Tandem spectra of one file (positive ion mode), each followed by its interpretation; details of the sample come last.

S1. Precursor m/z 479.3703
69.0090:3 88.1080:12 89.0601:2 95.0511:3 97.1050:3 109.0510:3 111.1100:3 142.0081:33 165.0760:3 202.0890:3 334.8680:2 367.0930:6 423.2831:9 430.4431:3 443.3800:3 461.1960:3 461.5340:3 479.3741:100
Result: Formula: undetermined. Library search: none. It comes off at 21.8 min.

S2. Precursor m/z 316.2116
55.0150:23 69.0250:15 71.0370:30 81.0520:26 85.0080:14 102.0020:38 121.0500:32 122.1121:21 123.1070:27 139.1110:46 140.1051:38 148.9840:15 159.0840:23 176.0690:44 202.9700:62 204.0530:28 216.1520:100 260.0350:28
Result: Formula: undetermined. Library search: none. It comes off at 21.8 min.

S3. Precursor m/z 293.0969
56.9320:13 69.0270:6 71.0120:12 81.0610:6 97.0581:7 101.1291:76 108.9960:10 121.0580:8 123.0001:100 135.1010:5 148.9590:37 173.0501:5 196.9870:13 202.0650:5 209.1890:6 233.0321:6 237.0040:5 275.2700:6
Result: Formula: undetermined. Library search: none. It comes off at 21.9 min.

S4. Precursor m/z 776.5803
69.0341:8[C4H5O+] 86.0670:27 130.0221:3 146.9410:15 184.0880:100 216.1630:13 571.5311:8 593.5070:44 717.4780:16
Result: Best ion formula, uncertain: C42H83NO9P+. It comes off at 21.9 min.

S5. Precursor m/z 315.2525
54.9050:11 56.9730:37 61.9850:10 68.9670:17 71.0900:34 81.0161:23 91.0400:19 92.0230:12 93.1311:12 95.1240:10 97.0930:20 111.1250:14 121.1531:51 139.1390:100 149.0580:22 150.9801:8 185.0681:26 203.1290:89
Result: Ion formula C18H35O4+; adduct and structure open. This scan alone may not settle the call. Some main peaks are unassigned, so the spectrum may be mixed. It comes off at 21.9 min.

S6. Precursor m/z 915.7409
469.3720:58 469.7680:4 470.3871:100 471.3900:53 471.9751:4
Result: Best ion formula, uncertain: C58H100NaO6+. Another ion of the same compound would help confirm this. It comes off at 21.9 min.

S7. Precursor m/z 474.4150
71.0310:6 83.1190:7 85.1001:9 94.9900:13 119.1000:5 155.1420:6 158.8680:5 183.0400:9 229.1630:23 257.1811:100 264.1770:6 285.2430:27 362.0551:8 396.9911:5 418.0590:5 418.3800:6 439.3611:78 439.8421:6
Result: Best ion formula, uncertain: C27H56NO5+. Some main peaks are unassigned, so the spectrum may be mixed. It comes off at 21.9 min.

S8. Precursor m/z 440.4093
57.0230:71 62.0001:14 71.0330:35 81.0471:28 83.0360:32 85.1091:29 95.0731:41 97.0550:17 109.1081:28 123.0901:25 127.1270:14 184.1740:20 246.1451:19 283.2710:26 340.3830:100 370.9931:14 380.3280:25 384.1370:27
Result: Formula: undetermined. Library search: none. It comes off at 21.9 min.

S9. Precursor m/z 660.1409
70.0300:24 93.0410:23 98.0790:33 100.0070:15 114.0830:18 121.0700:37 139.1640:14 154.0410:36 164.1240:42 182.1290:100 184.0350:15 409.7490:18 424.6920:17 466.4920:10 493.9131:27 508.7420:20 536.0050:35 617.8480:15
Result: Formula candidates: C34H25F3N3O6S+ (42% of fragment height). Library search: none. It comes off at 22.0 min.

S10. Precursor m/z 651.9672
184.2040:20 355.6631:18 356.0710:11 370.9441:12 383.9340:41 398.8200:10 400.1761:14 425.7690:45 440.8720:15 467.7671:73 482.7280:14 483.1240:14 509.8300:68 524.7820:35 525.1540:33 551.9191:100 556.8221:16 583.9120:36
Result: Likely inorganic or metal-containing ion. It comes off at 22.0 min.

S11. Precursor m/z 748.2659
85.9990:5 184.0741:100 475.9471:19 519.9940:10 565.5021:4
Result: Formula candidates: C40H43N3NaO8S+ (58% of fragment height). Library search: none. It comes off at 22.0 min.

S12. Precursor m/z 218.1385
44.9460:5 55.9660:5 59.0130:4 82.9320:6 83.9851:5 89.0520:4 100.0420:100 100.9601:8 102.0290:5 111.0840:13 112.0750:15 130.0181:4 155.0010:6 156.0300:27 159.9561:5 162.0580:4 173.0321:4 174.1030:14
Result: Best ion formula, uncertain: C10H20NO4+. Some main peaks are unassigned, so the spectrum may be mixed. It comes off at 22.1 min.

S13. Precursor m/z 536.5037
184.0740:15 252.2791:26 264.2310:100[C17H30NO+] 272.2191:5 282.2640:22 298.9920:18 415.0861:4 506.5031:5 518.5650:15
Result: Best ion formula, uncertain: C34H66NO3+. It comes off at 22.1 min.

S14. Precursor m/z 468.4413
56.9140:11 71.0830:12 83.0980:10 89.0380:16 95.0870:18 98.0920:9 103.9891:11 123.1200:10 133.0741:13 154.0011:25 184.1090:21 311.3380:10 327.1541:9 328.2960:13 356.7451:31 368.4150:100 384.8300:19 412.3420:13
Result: Formula: undetermined. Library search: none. It comes off at 22.2 min.

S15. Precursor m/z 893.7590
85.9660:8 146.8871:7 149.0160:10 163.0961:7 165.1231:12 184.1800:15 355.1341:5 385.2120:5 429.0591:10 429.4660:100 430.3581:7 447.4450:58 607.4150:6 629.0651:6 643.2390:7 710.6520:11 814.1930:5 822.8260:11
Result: Best ion formula, uncertain: C58H101O6+. This scan alone may not settle the call. Some main peaks are unassigned, so the spectrum may be mixed. It comes off at 22.2 min.

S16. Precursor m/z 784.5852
146.9280:5 184.0141:100 185.0130:18 495.4180:7 517.4380:16[C30H62O4P+] 641.3760:13 700.5450:19
Result: Best ion formula, uncertain: C44H83NO8P+. It comes off at 22.2 min.

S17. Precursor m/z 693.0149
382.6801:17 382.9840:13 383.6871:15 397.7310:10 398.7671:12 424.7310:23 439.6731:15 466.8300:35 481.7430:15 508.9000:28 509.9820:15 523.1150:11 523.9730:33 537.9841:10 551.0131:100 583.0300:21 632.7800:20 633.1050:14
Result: Likely inorganic or metal-containing ion. It comes off at 22.2 min.

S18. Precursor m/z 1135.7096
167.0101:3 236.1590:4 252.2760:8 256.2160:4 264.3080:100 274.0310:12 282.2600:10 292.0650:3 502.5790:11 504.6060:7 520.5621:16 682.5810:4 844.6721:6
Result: Best ion formula, uncertain: C57H103N2O20+. Another ion of the same compound would help confirm this. Some main peaks are unassigned, so the spectrum may be mixed. It comes off at 22.3 min.

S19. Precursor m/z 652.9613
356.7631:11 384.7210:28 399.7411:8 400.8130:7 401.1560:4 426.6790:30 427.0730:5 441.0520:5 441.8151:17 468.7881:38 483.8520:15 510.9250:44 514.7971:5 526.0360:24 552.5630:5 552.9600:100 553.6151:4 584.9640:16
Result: Likely inorganic or metal-containing ion. It comes off at 22.3 min.

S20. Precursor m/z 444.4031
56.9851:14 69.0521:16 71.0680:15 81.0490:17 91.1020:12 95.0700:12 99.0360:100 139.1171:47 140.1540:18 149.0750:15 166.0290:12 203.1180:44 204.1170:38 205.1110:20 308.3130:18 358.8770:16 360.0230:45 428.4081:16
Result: Best ion formula, uncertain: C26H54NO4+. This scan alone may not settle the call. Some main peaks are unassigned, so the spectrum may be mixed. It comes off at 22.3 min.

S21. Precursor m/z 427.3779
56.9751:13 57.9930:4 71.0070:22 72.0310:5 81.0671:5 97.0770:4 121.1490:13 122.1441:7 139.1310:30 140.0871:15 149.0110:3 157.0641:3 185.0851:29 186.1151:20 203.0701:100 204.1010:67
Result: Best ion formula, uncertain: C26H51O4+. Some main peaks are unassigned, so the spectrum may be mixed. It comes off at 22.4 min.

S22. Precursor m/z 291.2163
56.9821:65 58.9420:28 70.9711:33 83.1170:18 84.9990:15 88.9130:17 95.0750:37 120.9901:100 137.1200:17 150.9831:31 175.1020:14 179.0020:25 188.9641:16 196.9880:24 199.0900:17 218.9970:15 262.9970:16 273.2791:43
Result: Formula: undetermined. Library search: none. It comes off at 22.4 min.

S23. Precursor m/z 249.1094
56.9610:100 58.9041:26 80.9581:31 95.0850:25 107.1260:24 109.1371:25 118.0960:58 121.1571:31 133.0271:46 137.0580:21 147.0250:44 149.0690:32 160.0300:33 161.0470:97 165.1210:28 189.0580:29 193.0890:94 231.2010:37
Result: Ion formula C12H18NaO4+; adduct and structure open. Another ion of the same compound would help confirm this. Some main peaks are unassigned, so the spectrum may be mixed. It comes off at 22.4 min.

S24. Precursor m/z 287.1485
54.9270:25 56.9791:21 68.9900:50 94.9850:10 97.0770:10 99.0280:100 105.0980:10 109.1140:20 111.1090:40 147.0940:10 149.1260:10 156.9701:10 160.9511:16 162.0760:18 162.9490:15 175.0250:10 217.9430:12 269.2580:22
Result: Formula: undetermined. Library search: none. It comes off at 22.4 min.

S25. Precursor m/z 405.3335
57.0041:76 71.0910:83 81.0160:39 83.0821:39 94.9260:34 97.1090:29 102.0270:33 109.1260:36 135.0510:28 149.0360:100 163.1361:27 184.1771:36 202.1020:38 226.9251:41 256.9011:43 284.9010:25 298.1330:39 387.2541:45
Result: Best ion formula, uncertain: C24H46NaO3+. Another ion of the same compound would help confirm this. It comes off at 22.4 min.

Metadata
Sample origin: Homo sapiens
MS platform: Orbitrap Eclipse
Preparation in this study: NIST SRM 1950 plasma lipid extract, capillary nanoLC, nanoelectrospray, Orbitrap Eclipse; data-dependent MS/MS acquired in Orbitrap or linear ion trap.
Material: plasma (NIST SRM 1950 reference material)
Method: MS/MS in quadrupole linear ion trap
Study: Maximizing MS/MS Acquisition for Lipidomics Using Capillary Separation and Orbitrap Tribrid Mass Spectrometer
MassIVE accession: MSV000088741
